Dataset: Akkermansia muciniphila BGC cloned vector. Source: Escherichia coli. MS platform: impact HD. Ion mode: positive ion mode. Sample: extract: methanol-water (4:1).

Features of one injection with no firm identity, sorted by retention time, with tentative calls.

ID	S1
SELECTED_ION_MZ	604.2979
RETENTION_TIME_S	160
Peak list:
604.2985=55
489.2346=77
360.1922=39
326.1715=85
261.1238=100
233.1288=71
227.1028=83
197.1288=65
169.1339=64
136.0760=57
Likely beta-casochemotide-1, CC(C)C(NC(=O)C1CCCN1C(=O)C(N)Cc1ccc(O)cc1)C(=O)NC(CCC(=O)O)C(=O)N1CCCC1C(=O)O or a close isomer (C29H41N5O9, [M+H]+). Class: Polypeptides.
Assigned peaks: 136.0760: C8H10NO+; 169.1339: C9H17N2O+; 197.1288: C10H17N2O2+; 227.1028: C10H15N2O4+; 233.1288: C13H17N2O2+; 261.1238: C14H17N2O3+; 326.1715: C15H24N3O5+; 360.1922: C19H26N3O4+; 489.2346: C24H33N4O7+ loss of C5H9NO2; 604.2985: precursor
Structure candidates for C29H41N5O9 [M+H]+, most likely first: beta-casochemotide-1, CC(C)C(NC(=O)C1CCCN1C(=O)C(N)Cc1ccc(O)cc1)C(=O)NC(CCC(=O)O)C(=O)N1CCCC1C(=O)O, p=0.74; not listed, p=0.26

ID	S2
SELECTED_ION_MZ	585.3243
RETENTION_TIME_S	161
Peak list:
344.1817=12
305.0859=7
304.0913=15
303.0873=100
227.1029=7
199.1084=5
[M+H]+ of C26H44N6O9; a weak lead is CC(C)CC(NC(=O)C(CCC(N)=O)NC(=O)C1CCCN1C(=O)C(N)C(C)C)C(=O)NC(CCC(=O)O)C(=O)O or something close to it. Class: Polypeptides. A better scan would help confirm this.
Assigned peaks: 199.1084: C9H15N2O3+; 227.1029: C10H15N2O4+; 344.1817: C15H26N3O6+
Structure candidates for C26H44N6O9 [M+H]+, most likely first: CC(C)CC(NC(=O)C(CCC(N)=O)NC(=O)C1CCCN1C(=O)C(N)C(C)C)C(=O)NC(CCC(=O)O)C(=O)O, p=0.11; not listed, p=0.89

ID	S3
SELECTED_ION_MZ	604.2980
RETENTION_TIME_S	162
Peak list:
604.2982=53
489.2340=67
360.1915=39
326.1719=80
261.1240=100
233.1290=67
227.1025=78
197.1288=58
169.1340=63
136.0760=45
Likely beta-casochemotide-1, CC(C)C(NC(=O)C1CCCN1C(=O)C(N)Cc1ccc(O)cc1)C(=O)NC(CCC(=O)O)C(=O)N1CCCC1C(=O)O or a close isomer (C29H41N5O9, [M+H]+).
Assigned peaks: 136.0760: C8H10NO+; 169.1340: C9H17N2O+; 197.1288: C10H17N2O2+; 227.1025: C10H15N2O4+; 233.1290: C13H17N2O2+; 261.1240: C14H17N2O3+; 326.1719: C15H24N3O5+; 360.1915: C19H26N3O4+; 489.2340: C24H33N4O7+ loss of C5H9NO2; 604.2982: precursor
Structure candidates for C29H41N5O9 [M+H]+, most likely first: beta-casochemotide-1, CC(C)C(NC(=O)C1CCCN1C(=O)C(N)Cc1ccc(O)cc1)C(=O)NC(CCC(=O)O)C(=O)N1CCCC1C(=O)O, p=0.73; not listed, p=0.27
